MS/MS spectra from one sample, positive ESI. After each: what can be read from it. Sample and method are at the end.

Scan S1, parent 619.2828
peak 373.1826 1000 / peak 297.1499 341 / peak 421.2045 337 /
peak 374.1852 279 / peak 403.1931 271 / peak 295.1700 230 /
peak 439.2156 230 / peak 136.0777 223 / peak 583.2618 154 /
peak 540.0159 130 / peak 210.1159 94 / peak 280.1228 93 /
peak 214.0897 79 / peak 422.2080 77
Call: Formula candidates: C38H39N2O6+ 0.13. Losses from the precursor: 2 H2O to 583.2618, C6H12O6 to 439.2156. Elutes at 102 s.

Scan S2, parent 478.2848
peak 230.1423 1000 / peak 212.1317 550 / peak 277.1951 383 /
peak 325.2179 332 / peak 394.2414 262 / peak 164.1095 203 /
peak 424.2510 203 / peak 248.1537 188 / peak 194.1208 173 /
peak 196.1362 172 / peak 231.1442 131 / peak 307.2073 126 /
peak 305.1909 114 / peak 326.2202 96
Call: Losses from the precursor: 3 H2O to 424.2510. Elutes at 103 s.

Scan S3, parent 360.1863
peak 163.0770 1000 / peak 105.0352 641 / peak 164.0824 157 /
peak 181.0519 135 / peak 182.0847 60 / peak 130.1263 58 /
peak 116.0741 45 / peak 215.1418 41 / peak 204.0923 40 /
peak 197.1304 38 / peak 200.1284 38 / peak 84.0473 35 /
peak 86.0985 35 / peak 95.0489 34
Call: Tentatively Di(propylene glycol) dibenzoate, CC(COCC(C)OC(=O)c1ccccc1)OC(=O)c1ccccc1 (C20H22O5, [M+NH4]+). Likely class: Benzene and substituted derivatives. Elutes at 105 s.
Structure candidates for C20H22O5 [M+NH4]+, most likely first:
  Di(propylene glycol) dibenzoate, CC(COCC(C)OC(=O)c1ccccc1)OC(=O)c1ccccc1: 61%
  2-(2-benzoyloxypropoxy)propyl benzoate, CC(COC(=O)c1ccccc1)OCC(C)OC(=O)c1ccccc1: 14%
  2-(1-benzoyloxypropan-2-yloxy)propyl benzoate, CC(COC(=O)c1ccccc1)OC(C)COC(=O)c1ccccc1: 6%
  3-(3-benzoyloxypropoxy)propyl benzoate, O=C(OCCCOCCCOC(=O)c1ccccc1)c1ccccc1: 4%
  other: 15%
Fragment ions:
  105.0352 C7H5O+
  163.0770 C10H11O2+
  181.0519 C9H9O4+
  215.1418 C15H19O+

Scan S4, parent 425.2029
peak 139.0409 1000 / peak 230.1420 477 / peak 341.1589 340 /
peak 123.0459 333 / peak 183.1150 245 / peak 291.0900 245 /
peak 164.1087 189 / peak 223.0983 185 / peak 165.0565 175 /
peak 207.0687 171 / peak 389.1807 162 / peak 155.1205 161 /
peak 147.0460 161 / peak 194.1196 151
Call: Losses from the precursor: 2 H2O to 389.1807. Elutes at 102 s.

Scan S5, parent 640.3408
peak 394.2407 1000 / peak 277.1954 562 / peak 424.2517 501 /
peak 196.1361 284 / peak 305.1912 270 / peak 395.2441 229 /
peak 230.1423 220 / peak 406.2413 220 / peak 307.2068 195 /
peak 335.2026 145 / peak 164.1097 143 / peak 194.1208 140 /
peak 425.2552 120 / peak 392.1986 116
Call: Formula candidates: C35H50N3O6S+ 0.10. Elutes at 103 s.

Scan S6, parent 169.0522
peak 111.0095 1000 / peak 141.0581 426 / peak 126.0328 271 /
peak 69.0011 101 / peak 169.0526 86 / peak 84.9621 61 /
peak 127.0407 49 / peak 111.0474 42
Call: Tentatively 2,6-Dimethoxyquinone, COC1=CC(=O)C=C(OC)C1=O (C8H8O4, [M+H]+). Likely class: Organooxygen compounds. Elutes at 104 s.
Structure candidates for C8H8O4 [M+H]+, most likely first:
  2,6-Dimethoxyquinone, COC1=CC(=O)C=C(OC)C1=O: 60%
  2,5-Dimethoxy-1,4-benzoquinone, COC1=CC(=O)C(OC)=CC1=O: 14%
  4,5-dimethoxycyclohexa-3,5-diene-1,2-dione, COC1=CC(=O)C(=O)C=C1OC: 5%
  3,5-dimethoxycyclohexa-3,5-diene-1,2-dione, COC1=CC(=O)C(=O)C(OC)=C1: 4%
  other: 17%
Fragment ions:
  111.0095 C5H3O3+
  127.0407 C6H7O3+

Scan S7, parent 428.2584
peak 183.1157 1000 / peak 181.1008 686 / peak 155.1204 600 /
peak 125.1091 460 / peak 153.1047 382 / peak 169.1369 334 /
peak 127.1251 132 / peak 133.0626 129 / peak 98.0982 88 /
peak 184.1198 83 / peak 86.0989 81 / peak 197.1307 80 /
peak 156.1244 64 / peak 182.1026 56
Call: By mass alone: 155.1204 C8H15N2O+, 153.1047 C8H13N2O+, 127.1251 C7H15N2+, 125.1091 C7H13N2+, 98.0982 C6H12N+. Elutes at 110 s.

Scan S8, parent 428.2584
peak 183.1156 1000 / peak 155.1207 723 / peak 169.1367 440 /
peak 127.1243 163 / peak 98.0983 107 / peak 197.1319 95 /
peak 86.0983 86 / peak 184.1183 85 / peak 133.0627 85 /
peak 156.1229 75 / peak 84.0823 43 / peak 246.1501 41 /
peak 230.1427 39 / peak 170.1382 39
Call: By mass alone: 127.1243 C7H15N2+, 98.0983 C6H12N+, 86.0983 C5H12N+. Elutes at 105 s.

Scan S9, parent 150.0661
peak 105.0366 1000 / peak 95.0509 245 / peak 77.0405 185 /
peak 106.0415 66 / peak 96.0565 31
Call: Likely formula C7H7N3O ([M+H]+, ion C7H8N3O+). Much of the strong signal is not assigned to this ion. Elutes at 110 s.

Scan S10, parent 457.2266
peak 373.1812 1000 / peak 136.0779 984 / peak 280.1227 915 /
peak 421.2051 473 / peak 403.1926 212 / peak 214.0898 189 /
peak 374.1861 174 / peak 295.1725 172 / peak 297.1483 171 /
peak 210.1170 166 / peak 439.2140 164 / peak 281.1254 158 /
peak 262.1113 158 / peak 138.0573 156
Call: Formula candidates: C24H33N4O3S+ 0.25. Losses from the precursor: H2O to 439.2140, 2 H2O to 421.2051, 3 H2O to 403.1926, C6H10O5 to 295.1725. Elutes at 103 s.

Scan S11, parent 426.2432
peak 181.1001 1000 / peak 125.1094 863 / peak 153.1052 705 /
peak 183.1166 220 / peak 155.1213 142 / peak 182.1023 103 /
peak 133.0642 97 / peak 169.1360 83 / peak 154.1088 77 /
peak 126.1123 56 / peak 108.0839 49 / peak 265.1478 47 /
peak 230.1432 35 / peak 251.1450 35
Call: By mass alone: 169.1360 C9H17N2O+, 125.1094 C7H13N2+. Elutes at 113 s.

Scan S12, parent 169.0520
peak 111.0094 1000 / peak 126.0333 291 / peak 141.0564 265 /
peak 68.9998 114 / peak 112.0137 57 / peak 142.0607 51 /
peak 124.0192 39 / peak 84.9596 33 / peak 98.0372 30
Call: Tentatively 2,6-Dimethoxyquinone, COC1=CC(=O)C=C(OC)C1=O (C8H8O4, [M+H]+). Likely class: Organooxygen compounds. Elutes at 105 s.
Structure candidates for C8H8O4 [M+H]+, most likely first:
  2,6-Dimethoxyquinone, COC1=CC(=O)C=C(OC)C1=O: 60%
  2,5-Dimethoxy-1,4-benzoquinone, COC1=CC(=O)C(OC)=CC1=O: 14%
  4,5-dimethoxycyclohexa-3,5-diene-1,2-dione, COC1=CC(=O)C(=O)C=C1OC: 5%
  3,5-dimethoxycyclohexa-3,5-diene-1,2-dione, COC1=CC(=O)C(=O)C(OC)=C1: 4%
  other: 17%
Fragment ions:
  111.0094 C5H3O3+
  141.0564 C7H9O3+

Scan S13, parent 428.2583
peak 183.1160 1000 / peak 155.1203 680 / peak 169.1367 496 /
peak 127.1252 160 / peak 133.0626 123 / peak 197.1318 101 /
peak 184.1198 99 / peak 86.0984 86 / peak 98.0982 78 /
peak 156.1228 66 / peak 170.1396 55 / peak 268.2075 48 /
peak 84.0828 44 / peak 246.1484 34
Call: By mass alone: 155.1203 C8H15N2O+, 127.1252 C7H15N2+, 98.0982 C6H12N+, 86.0984 C5H12N+. Elutes at 106 s.

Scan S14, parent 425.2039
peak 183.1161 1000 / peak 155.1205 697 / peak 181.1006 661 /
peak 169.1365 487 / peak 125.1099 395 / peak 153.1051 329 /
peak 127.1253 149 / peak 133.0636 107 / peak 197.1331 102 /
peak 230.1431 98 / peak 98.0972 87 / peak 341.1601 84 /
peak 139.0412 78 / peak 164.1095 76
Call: By mass alone: 127.1253 C7H15N2+, 98.0972 C6H12N+. Elutes at 109 s.

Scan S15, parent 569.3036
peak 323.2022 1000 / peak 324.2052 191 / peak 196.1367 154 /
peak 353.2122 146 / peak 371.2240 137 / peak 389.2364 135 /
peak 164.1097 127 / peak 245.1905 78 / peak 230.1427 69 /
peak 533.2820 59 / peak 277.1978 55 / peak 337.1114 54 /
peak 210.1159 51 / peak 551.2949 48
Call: Formula candidates: C25H50N2O8PS+ 0.15. Losses from the precursor: C6H12O6 to 389.2364. Elutes at 107 s.

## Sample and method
Source: Homo sapiens
Instrument: maXis
Preparation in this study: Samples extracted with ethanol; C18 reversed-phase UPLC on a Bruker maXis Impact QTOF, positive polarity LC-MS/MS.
Clinical group: healthy late preterm infant
Material: feces
Method: C18 RP-UPLC maXis Impact positive mode
Keywords: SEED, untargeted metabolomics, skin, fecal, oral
